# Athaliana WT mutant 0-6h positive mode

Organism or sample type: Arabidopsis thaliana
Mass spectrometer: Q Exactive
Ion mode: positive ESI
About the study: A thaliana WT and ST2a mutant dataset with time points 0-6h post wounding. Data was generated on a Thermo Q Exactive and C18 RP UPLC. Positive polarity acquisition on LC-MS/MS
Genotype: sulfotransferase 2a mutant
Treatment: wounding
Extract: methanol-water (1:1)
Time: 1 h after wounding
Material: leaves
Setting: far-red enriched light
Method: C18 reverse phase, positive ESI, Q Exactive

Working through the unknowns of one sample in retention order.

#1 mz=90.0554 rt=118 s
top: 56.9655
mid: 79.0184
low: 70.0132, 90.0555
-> Best ion formula, uncertain: C3H8NO2+. Much of the strong signal is not assigned to this ion.

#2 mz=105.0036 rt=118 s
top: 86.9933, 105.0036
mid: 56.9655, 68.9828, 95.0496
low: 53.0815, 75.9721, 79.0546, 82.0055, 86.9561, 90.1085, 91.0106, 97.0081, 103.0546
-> Likely magnesium adduct ion: MgCH5O4+. A better scan would help confirm this.

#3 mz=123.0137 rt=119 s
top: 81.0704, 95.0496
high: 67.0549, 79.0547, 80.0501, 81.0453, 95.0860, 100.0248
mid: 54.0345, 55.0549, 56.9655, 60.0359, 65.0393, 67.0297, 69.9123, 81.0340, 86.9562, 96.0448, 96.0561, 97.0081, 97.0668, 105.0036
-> Likely magnesium adduct ion: MgC2H6NO2Na+. A better scan would help confirm this.
